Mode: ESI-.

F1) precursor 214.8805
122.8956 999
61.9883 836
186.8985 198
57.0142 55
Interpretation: Likely inorganic or metal-containing ion. Confidence 0.80. It comes off at 1030 s. CE 53.

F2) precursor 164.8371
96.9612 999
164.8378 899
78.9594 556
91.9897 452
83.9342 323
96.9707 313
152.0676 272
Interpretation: Likely inorganic or metal-containing ion. Confidence 0.80. It comes off at 1030 s. CE 53.

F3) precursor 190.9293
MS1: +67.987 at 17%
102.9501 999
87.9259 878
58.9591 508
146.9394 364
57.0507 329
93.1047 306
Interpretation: Likely inorganic or metal-containing ion. Confidence 0.80. It comes off at 1023 s. CE 53.

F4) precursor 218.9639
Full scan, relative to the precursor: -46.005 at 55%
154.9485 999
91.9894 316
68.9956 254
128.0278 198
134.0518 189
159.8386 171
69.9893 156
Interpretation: Tentative composition C3H7O7S2-. This scan alone may not settle the call. Confidence 0.77. It comes off at 1021 s. CE 53.
Assigned peaks: 154.9485 C2H3O4S2- (CH2O2 + H2O lost)

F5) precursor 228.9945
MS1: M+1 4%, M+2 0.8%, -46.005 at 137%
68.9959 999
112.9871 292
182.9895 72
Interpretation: Tentative composition C4H3F6O4-. Confidence 0.84. It comes off at 1010 s. CE 53.
Assigned peaks: 68.9959 CF3-; 182.9895 C3HF6O2- (CH2O2 lost)

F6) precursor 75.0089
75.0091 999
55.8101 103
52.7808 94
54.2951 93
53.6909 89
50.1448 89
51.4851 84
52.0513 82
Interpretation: Tentative composition C2H3O3-. Possibly formed in the source. It comes off at 1017 s. CE 53.

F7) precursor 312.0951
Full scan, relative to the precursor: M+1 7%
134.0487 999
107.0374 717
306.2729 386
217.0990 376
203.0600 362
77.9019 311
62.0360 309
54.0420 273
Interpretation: Tentatively Adenosine, Nc1ncnc2c1ncn2C1OC(CO)C(O)C1O or a related isomer (C10H13N5O4, [M+HCOO]-). Confidence 0.66. It comes off at 1014 s. CE 53.
Ranked candidates for C10H13N5O4 [M+HCOO]-: Adenosine, Nc1ncnc2c1ncn2C1OC(CO)C(O)C1O 0.49; not listed 0.51
Assigned peaks: 107.0374 C4H3N4-; 134.0487 C7H6N2O-•

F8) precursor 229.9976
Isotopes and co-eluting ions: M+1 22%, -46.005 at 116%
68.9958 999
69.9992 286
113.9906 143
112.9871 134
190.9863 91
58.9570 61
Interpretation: Tentative composition C4H3F6O4-. What was isolated is the M+1 isotope of that ion. Confidence 0.84. It comes off at 1010 s. CE 53.

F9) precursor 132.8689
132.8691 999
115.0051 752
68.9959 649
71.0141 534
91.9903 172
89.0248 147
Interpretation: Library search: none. Formula: undetermined. The spectrum may be mixed. It comes off at 1027 s. CE 53.

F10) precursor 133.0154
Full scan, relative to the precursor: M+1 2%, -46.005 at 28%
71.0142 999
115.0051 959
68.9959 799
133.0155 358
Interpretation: Tentative composition C5HN4O-. This scan alone may not settle the call. Some main peaks are unassigned, so the spectrum may be mixed. It comes off at 1020 s. CE 53.

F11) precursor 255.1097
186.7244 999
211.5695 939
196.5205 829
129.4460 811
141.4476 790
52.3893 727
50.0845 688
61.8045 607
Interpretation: Composition C10H15N4O4-; not identified further. This scan alone may not settle the call. Some main peaks are unassigned, so the spectrum may be mixed. It comes off at 1004 s. CE 53.

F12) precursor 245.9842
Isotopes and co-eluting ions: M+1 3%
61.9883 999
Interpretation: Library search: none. Ranked ion formulas (unconfirmed): C4H9NO7PS- (67% of fragment height). It comes off at 1023 s. CE 53.

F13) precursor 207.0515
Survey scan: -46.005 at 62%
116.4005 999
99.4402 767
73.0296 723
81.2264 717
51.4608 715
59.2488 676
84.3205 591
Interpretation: Composition C7H11O7-; not identified further. This scan alone may not settle the call. Some main peaks are unassigned, so the spectrum may be mixed. It comes off at 1011 s. CE 53.

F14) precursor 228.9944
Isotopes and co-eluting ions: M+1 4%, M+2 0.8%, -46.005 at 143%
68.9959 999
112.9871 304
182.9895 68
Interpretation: Tentative composition C4H3F6O4-. Confidence 0.84. It comes off at 1033 s. CE 53.
Assigned peaks: 68.9959 CF3-; 182.9895 C3HF6O2- (CH2O2 lost)

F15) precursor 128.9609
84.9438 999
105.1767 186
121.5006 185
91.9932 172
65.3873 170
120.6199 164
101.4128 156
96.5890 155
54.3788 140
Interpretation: Likely inorganic or metal-containing ion. This scan alone may not settle the call. Confidence 0.78. The spectrum may be mixed. It comes off at 1024 s. CE 53.

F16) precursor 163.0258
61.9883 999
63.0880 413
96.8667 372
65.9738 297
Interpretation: Tentative composition C6H3N4O2-. This scan alone may not settle the call. Some main peaks are unassigned, so the spectrum may be mixed. The spectrum may be mixed. It comes off at 1001 s. CE 53.

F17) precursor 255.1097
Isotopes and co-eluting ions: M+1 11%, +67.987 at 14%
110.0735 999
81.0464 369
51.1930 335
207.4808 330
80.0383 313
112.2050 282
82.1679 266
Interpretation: Tentative composition C10H15N4O4-. Confidence 0.59. It comes off at 1033 s. CE 53.
Assigned peaks: 80.0383 C4H4N2-•; 81.0464 C4H5N2-

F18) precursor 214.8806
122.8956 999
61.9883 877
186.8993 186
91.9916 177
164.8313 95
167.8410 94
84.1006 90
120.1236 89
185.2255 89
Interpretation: Likely inorganic or metal-containing ion. Confidence 0.80. It comes off at 1004 s. CE 53.

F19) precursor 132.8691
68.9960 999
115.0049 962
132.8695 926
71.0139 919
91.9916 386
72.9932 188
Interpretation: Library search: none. Formula: undetermined. The spectrum may be mixed. It comes off at 1004 s. CE 53.

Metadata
Mass spectrometer: Thermo Q Exactive Orbitrap
Sample: run type: pooled QC; chromatography: HILIC; Merck SeQuant ZIC-HILIC (150 x 2.1 mm, 5 µm); sample source: Quality Control; treatment group: Quality Control; material: Duodenum
Dataset: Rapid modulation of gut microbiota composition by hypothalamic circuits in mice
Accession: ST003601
